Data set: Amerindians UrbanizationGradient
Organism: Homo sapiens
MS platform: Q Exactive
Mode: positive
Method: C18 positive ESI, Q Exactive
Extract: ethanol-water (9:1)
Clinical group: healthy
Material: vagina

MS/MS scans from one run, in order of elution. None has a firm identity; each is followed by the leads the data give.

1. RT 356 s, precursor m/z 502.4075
strong (>30%): 109.1012 [C8H13+] 193.1225 [C12H17O2+] 229.1437 [C12H21O4+] 313.2729 [C19H37O3+] 460.3268 461.3304 467.3730 [C28H51O5+ (H2O + NH3 lost)]
medium (5-30%): 57.0705 [C4H9+] 67.0546 [C5H7+] 81.0701 [C6H9+] 85.0650 [C5H9O+] 95.0856 [C7H11+] 149.0961 [C10H13O+] 175.1120 [C12H15O+]
Assignment: C28H56NO6+; most likely C28H52O6 as [M+NH4]+. No structure assigned.

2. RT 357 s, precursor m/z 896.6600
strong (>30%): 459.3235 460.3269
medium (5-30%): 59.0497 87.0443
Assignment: Small ions: 87.0443 C4H7O2+, 59.0497 C3H7O+.

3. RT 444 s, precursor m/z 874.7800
strong (>30%): 57.0704 [C4H9+] 67.0546 [C5H7+] 69.0702 [C5H9+] 71.0859 [C5H11+] 81.0701 [C6H9+] 83.0857 [C6H11+] 95.0856 [C7H11+] 97.1014 [C7H13+] 109.1013 [C8H13+] 121.1013 123.1170 [C9H15+] 575.5038 [C37H67O4+] 577.5206 [C37H69O4+] 601.5208 [C39H69O4+]
Assignment: Tentative composition C55H104NO6+.

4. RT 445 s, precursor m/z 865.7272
strong (>30%): 57.0704 [C4H9+] 67.0546 [C5H7+] 69.0703 [C5H9+] 71.0858 [C5H11+] 81.0702 [C6H9+] 83.0857 [C6H11+] 93.0701 [C7H9+] 95.0856 [C7H11+] 97.1012 [C7H13+] 109.1012 [C8H13+] 121.1012 123.1171 [C9H15+] 135.1170 [C10H15+] 865.7269 [C54H98NaO6+ precursor]
Assignment: C54H98NaO6+; most likely C54H98O6 as [M+Na]+. No structure assigned. Class: Glycerolipids.

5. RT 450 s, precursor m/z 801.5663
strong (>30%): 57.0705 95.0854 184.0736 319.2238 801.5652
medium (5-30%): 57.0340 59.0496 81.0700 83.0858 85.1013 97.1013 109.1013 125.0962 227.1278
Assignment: Small ions: 109.1013 C8H13+, 97.1013 C7H13+, 95.0854 C7H11+, 85.1013 C6H13+, 83.0858 C6H11+, 81.0700 C6H9+, 59.0496 C3H7O+, 57.0705 C4H9+, 57.0340 C3H5O+.

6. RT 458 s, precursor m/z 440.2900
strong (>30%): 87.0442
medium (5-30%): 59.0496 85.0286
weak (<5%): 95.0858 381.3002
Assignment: Small ions: 87.0442 C4H7O2+, 85.0286 C4H5O2+, 59.0496 C3H7O+.

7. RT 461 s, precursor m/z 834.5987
strong (>30%): 86.0966 [C5H12N+] 146.9819 [C2H5NaO4P+]
medium (5-30%): 57.0704 [C4H9+] 67.0546 [C5H7+] 71.0859 [C5H11+] 81.0701 [C6H9+] 83.0856 [C6H11+] 95.0856 [C7H11+] 109.1011 [C8H13+] 184.0735 651.5316
weak (<5%): 69.0703 [C5H9+] 71.0733 121.1011
Assignment: C46H86NNaO8P+; most likely C46H86NO8P as [M+Na]+. No structure assigned. Class: Glycerophospholipids.

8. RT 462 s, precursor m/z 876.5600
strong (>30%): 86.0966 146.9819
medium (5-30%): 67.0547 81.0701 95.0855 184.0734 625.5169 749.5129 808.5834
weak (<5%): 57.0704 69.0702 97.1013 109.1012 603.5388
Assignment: Small ions: 95.0855 C7H11+, 86.0966 C5H12N+, 81.0701 C6H9+, 67.0547 C5H7+.
